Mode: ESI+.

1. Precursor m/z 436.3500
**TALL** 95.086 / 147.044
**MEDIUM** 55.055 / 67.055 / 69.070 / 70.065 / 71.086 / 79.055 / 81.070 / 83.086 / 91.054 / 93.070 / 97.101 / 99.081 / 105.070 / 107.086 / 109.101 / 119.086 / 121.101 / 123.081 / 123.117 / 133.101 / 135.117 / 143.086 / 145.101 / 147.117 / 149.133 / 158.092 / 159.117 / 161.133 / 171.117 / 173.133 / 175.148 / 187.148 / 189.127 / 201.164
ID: Fragments with one fitting formula: 173.133 C13H17+, 171.117 C13H15+, 161.133 C12H17+, 159.117 C12H15+, 149.133 C11H17+, 147.117 C11H15+, 145.101 C11H13+, 143.086 C11H11+, 135.117 C10H15+, 133.101 C10H13+, 123.117 C9H15+, 121.101 C9H13+, 119.086 C9H11+, 109.101 C8H13+, 107.086 C8H11+, 105.070 C8H9+, 97.101 C7H13+, 95.086 C7H11+, 93.070 C7H9+, 91.054 C7H7+, 83.086 C6H11+, 81.070 C6H9+, 79.055 C6H7+, 71.086 C5H11+, 70.065 C4H8N+, 69.070 C5H9+, 67.055 C5H7+, 55.055 C4H7+. Commonly read as 91.054 (benzyl or tropylium), 70.065 (proline immonium), though other structures fit. Retention 299 s.

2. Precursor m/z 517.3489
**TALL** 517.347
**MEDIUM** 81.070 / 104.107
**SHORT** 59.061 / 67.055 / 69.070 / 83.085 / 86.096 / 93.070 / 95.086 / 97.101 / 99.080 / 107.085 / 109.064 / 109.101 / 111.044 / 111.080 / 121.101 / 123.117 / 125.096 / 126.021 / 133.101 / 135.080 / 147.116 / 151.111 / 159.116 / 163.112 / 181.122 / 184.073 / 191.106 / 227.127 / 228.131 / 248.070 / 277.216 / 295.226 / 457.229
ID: Fragments with one fitting formula: 159.116 C12H15+, 133.101 C10H13+, 123.117 C9H15+, 121.101 C9H13+, 109.101 C8H13+, 107.085 C8H11+, 104.107 C5H14NO+, 97.101 C7H13+, 95.086 C7H11+, 93.070 C7H9+, 86.096 C5H12N+, 83.085 C6H11+, 81.070 C6H9+, 69.070 C5H9+, 67.055 C5H7+, 59.061 C2H7N2+. Commonly read as 104.107 (choline), though other structures fit. Ranked ion formulas (unconfirmed): C26H49N2O8+, score 0.16. Retention 300 s.

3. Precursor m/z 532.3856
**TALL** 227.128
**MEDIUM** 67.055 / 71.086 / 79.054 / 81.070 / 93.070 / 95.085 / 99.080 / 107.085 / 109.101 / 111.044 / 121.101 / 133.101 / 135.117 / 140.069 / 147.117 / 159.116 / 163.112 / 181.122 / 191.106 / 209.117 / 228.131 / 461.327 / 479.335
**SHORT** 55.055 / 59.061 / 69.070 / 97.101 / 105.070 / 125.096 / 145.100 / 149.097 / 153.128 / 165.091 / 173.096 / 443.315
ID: Ion formula probably C28H54NO8+. A better scan would help confirm this. Estimated probability 0.53. Retention 300 s.
Peak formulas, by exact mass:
- 479.335 C28H47O6+ (loss of 2 H2O + NH3)
- 461.327 C28H45O5+ (loss of H9NO3)
- 443.315 C28H43O4+ (loss of H11NO4)
- 227.128 C12H19O4+
- 209.117 C12H17O3+
- 191.106 C12H15O2+
- 181.122 C11H17O2+
- 173.096 C12H13O+
- 165.091 C10H13O2+
- 163.112 C11H15O+
- 159.116 C12H15+
- 153.128 C10H17O+
- 149.097 C10H13O+
- 147.117 C11H15+
- 145.100 C11H13+
- 135.117 C10H15+
- 133.101 C10H13+
- 125.096 C8H13O+
- 121.101 C9H13+
- 111.044 C6H7O2+
- 109.101 C8H13+
- 107.085 C8H11+
- 105.070 C8H9+
- 99.080 C6H11O+
- 97.101 C7H13+
- 95.085 C7H11+
- 93.070 C7H9+
- 81.070 C6H9+
- 79.054 C6H7+
- 71.086 C5H11+
- 69.070 C5H9+
- 67.055 C5H7+
- 55.055 C4H7+

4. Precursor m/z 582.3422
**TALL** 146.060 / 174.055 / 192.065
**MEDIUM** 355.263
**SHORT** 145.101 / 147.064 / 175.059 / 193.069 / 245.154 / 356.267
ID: Ion C34H48NO7+, likely [M+H]+ of C34H47NO7; structure open. Likely class: Steroids and steroid derivatives. A better scan would help confirm this. Estimated probability 0.91. Retention 301 s.
Structure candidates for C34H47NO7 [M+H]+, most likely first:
- CC(CCC(=O)O)C1CCC2C3C(O)CC4CC(OC(=O)CC5C(=O)Nc6ccccc65)CCC4(C)C3CC(O)C12C (in silico) (15%)
- something else (85%)
Peak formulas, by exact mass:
- 355.263 C24H35O2+
- 192.065 C10H10NO3+
- 174.055 C10H8NO2+
- 146.060 C9H8NO+

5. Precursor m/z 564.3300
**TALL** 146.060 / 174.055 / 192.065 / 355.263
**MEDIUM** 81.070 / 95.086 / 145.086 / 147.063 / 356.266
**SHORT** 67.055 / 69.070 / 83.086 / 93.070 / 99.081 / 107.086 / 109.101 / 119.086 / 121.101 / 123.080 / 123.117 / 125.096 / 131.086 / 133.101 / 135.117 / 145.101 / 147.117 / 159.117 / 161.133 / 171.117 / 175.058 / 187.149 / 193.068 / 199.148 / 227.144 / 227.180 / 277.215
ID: Ion formula probably C34H46NO6+. Estimated probability 0.56. Retention 302 s.
Peak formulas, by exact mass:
- 355.263 C24H35O2+
- 227.144 C16H19O+
- 192.065 C10H10NO3+
- 187.149 C14H19+
- 174.055 C10H8NO2+
- 161.133 C12H17+
- 159.117 C12H15+
- 146.060 C9H8NO+
- 145.101 C11H13+
- 145.086 C7H13O3+
- 135.117 C10H15+
- 121.101 C9H13+
- 119.086 C9H11+
- 109.101 C8H13+
- 107.086 C8H11+
- 99.081 C6H11O+
- 95.086 C7H11+
- 93.070 C7H9+
- 83.086 C6H11+
- 81.070 C6H9+
- 67.055 C5H7+

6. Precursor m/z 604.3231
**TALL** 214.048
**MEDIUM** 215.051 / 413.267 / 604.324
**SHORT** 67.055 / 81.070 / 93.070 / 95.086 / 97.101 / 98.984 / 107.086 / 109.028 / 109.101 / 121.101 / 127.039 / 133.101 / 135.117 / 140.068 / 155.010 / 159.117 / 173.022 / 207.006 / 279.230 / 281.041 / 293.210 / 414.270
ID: Ion C34H47NNaO7+, likely [M+Na]+ of C34H47NO7; structure open. A better scan would help confirm this. Estimated probability 0.76. Retention 302 s.
Structure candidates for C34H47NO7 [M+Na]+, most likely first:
- CC(CCC(=O)O)C1CCC2C3C(O)CC4CC(OC(=O)CC5C(=O)Nc6ccccc65)CCC4(C)C3CC(O)C12C (in silico) (14%)
- something else (86%)
Peak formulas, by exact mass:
- 604.324 C34H47NNaO7+ precursor
- 214.048 C10H9NNaO3+
- 109.101 C8H13+
- 109.028 C6H5O2+
- 95.086 C7H11+
- 81.070 C6H9+

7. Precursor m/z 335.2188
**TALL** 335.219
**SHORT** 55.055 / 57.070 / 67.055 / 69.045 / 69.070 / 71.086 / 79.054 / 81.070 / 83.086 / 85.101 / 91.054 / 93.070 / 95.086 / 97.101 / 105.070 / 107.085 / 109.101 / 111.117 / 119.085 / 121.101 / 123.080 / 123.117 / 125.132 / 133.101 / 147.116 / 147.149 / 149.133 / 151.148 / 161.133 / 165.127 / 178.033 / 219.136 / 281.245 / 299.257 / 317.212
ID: Ion C18H32NaO4+, likely [M+Na]+ of C18H32O4; structure open. Estimated probability 0.81. Retention 303 s.
Peak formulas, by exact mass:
- 335.219 C18H32NaO4+ precursor
- 219.136 C12H20NaO2+
- 165.127 C11H17O+
- 161.133 C12H17+
- 151.148 C11H19+
- 149.133 C11H17+
- 147.116 C11H15+
- 133.101 C10H13+
- 125.132 C9H17+
- 123.117 C9H15+
- 123.080 C8H11O+
- 121.101 C9H13+
- 119.085 C9H11+
- 111.117 C8H15+
- 109.101 C8H13+
- 107.085 C8H11+
- 105.070 C8H9+
- 97.101 C7H13+
- 95.086 C7H11+
- 93.070 C7H9+
- 91.054 C7H7+
- 85.101 C6H13+
- 83.086 C6H11+
- 81.070 C6H9+
- 79.054 C6H7+
- 71.086 C5H11+
- 69.070 C5H9+
- 67.055 C5H7+
- 57.070 C4H9+
- 55.055 C4H7+

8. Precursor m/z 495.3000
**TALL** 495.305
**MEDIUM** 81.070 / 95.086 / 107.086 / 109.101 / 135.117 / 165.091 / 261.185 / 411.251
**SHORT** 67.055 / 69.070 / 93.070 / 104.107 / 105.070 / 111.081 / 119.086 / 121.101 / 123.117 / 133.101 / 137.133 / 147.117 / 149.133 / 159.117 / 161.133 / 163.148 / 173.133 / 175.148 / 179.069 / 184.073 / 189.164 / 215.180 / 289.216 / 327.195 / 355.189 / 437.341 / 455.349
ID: Fragments with one fitting formula: 173.133 C13H17+, 161.133 C12H17+, 159.117 C12H15+, 149.133 C11H17+, 147.117 C11H15+, 137.133 C10H17+, 135.117 C10H15+, 133.101 C10H13+, 123.117 C9H15+, 121.101 C9H13+, 119.086 C9H11+, 109.101 C8H13+, 107.086 C8H11+, 105.070 C8H9+, 104.107 C5H14NO+, 95.086 C7H11+, 93.070 C7H9+, 81.070 C6H9+, 69.070 C5H9+, 67.055 C5H7+. Commonly read as 104.107 (choline), though other structures fit. Retention 304 s.

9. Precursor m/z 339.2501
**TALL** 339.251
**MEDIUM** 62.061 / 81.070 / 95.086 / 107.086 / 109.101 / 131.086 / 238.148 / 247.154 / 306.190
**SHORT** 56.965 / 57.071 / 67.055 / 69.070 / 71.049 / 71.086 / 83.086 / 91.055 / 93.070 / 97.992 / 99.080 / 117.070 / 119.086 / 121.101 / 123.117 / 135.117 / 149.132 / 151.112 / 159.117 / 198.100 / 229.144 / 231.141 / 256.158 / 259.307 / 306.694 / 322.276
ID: Ion formula C18H36NaO4+; adduct and structure open. Estimated probability 0.96. Retention 304 s.
Peak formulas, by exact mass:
- 339.251 C18H36NaO4+ precursor
- 159.117 C12H15+
- 151.112 C10H15O+
- 149.132 C11H17+
- 135.117 C10H15+
- 131.086 C10H11+
- 123.117 C9H15+
- 121.101 C9H13+
- 119.086 C9H11+
- 117.070 C9H9+
- 109.101 C8H13+
- 107.086 C8H11+
- 99.080 C6H11O+
- 95.086 C7H11+
- 93.070 C7H9+
- 91.055 C7H7+
- 83.086 C6H11+
- 81.070 C6H9+
- 71.086 C5H11+
- 71.049 C4H7O+
- 69.070 C5H9+
- 67.055 C5H7+
- 57.071 C4H9+

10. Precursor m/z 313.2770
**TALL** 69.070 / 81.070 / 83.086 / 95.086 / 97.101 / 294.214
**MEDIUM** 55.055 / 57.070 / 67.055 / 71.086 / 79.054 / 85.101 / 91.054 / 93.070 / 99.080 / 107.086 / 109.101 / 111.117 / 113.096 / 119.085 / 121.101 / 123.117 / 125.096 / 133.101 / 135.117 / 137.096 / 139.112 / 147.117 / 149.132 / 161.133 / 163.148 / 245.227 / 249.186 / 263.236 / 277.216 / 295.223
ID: Fragments with one fitting formula: 111.117 C8H15+, 109.101 C8H13+, 107.086 C8H11+, 97.101 C7H13+, 95.086 C7H11+, 93.070 C7H9+, 91.054 C7H7+, 85.101 C6H13+, 83.086 C6H11+, 81.070 C6H9+, 79.054 C6H7+, 71.086 C5H11+, 69.070 C5H9+, 67.055 C5H7+, 57.070 C4H9+, 55.055 C4H7+. Retention 305 s.

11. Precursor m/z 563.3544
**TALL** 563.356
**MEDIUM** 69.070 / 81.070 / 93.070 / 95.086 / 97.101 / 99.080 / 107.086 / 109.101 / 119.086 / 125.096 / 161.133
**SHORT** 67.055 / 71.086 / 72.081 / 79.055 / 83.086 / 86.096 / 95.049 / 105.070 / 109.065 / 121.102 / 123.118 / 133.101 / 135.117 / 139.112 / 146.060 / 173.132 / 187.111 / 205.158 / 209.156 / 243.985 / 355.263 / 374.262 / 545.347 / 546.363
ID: Losses from the precursor: H2O to 545.347. Fragments with one fitting formula: 161.133 C12H17+, 135.117 C10H15+, 133.101 C10H13+, 123.118 C9H15+, 121.102 C9H13+, 119.086 C9H11+, 109.101 C8H13+, 107.086 C8H11+, 105.070 C8H9+, 97.101 C7H13+, 95.086 C7H11+, 93.070 C7H9+, 86.096 C5H12N+, 83.086 C6H11+, 81.070 C6H9+, 79.055 C6H7+, 72.081 C4H10N+, 71.086 C5H11+, 69.070 C5H9+, 67.055 C5H7+. Ranked ion formulas (unconfirmed): C27H51N2O10+, score 0.30. Retention 305 s.

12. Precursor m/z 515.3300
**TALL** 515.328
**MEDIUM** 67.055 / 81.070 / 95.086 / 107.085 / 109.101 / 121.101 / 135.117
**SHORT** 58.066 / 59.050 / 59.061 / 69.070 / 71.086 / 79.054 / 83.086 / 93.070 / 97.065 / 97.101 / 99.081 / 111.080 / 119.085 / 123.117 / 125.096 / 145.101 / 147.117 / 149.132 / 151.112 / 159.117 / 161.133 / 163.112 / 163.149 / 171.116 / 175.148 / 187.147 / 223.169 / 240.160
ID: Fragments with one fitting formula: 163.149 C12H19+, 161.133 C12H17+, 159.117 C12H15+, 151.112 C10H15O+, 149.132 C11H17+, 147.117 C11H15+, 145.101 C11H13+, 135.117 C10H15+, 123.117 C9H15+, 121.101 C9H13+, 119.085 C9H11+, 109.101 C8H13+, 107.085 C8H11+, 97.101 C7H13+, 95.086 C7H11+, 93.070 C7H9+, 83.086 C6H11+, 81.070 C6H9+, 79.054 C6H7+, 71.086 C5H11+, 69.070 C5H9+, 67.055 C5H7+, 59.061 C2H7N2+, 59.050 C3H7O+, 58.066 C3H8N+. Ranked ion formulas (unconfirmed): C30H47N2O3S+, score 0.08. Retention 305 s.

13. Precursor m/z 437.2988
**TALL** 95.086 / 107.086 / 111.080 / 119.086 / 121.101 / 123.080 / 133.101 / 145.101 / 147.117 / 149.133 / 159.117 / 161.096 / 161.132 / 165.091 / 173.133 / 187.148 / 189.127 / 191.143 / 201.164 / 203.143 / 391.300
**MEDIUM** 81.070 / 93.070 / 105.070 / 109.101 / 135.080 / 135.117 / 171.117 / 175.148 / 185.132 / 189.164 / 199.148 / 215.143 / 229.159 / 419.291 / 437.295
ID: Fragments with one fitting formula: 173.133 C13H17+, 171.117 C13H15+, 161.132 C12H17+, 159.117 C12H15+, 149.133 C11H17+, 147.117 C11H15+, 145.101 C11H13+, 135.117 C10H15+, 133.101 C10H13+, 121.101 C9H13+, 119.086 C9H11+, 109.101 C8H13+, 107.086 C8H11+, 105.070 C8H9+, 95.086 C7H11+, 93.070 C7H9+, 81.070 C6H9+. Retention 306 s.

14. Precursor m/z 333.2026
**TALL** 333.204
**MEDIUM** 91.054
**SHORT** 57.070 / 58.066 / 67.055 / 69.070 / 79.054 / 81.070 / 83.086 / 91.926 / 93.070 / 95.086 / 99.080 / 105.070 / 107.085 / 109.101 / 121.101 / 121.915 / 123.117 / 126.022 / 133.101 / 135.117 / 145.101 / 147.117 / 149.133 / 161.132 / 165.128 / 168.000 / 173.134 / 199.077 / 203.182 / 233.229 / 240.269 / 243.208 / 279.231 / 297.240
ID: Ion C18H30NaO4+, likely [M+Na]+ of C18H30O4; structure open. A better scan would help confirm this. Estimated probability 0.84. Retention 306 s.
Peak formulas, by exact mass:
- 333.204 C18H30NaO4+ precursor
- 173.134 C13H17+
- 165.128 C11H17O+
- 161.132 C12H17+
- 149.133 C11H17+
- 147.117 C11H15+
- 145.101 C11H13+
- 135.117 C10H15+
- 133.101 C10H13+
- 123.117 C9H15+
- 121.101 C9H13+
- 109.101 C8H13+
- 107.085 C8H11+
- 105.070 C8H9+
- 99.080 C6H11O+
- 95.086 C7H11+
- 93.070 C7H9+
- 91.054 C7H7+
- 83.086 C6H11+
- 81.070 C6H9+
- 79.054 C6H7+
- 69.070 C5H9+
- 67.055 C5H7+
- 57.070 C4H9+

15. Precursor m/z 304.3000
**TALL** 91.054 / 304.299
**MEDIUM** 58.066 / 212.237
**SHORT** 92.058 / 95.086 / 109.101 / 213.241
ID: [M]+ of C21H38N; probably Benzododecinium, CCCCCCCCCCCC[N+](C)(C)Cc1ccccc1 or a near isomer. Likely class: Benzene and substituted derivatives. Estimated probability 0.81. Retention 308 s.
Structure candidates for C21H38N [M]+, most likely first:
- Benzododecinium, CCCCCCCCCCCC[N+](C)(C)Cc1ccccc1 (81%)
- something else (19%)
Peak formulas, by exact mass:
- 304.299 C21H38N+ precursor
- 212.237 C14H30N+ (loss of C7H8)
- 91.054 C7H7+
- 58.066 C3H8N+

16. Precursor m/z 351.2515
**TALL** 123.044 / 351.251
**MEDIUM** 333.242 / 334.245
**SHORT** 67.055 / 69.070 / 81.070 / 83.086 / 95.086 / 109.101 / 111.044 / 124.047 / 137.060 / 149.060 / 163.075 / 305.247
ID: Ion formula probably C21H35O4+. A better scan would help confirm this. Estimated probability 0.88. Retention 309 s.
Peak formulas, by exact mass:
- 351.251 C21H35O4+ precursor
- 333.242 C21H33O3+ (loss of H2O)
- 163.075 C10H11O2+
- 123.044 C7H7O2+
- 95.086 C7H11+

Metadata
Source: Mus musculus
Instrument: Q Exactive
Study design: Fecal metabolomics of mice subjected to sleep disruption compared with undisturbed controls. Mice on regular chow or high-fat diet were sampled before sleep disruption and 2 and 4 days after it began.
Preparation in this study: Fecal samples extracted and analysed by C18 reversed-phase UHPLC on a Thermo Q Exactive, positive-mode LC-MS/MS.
Sample metadata: method: C18 RP UHPLC, Q Exactive, positive mode; medium: regular chow diet; time: day 2 of sleep disruption; strain: C57BL/6N; material: feces; treatment: sleep disruption; latitude and longitude as deposited: 42.06 N, 87.67 W
Title: ONR MouseStudy
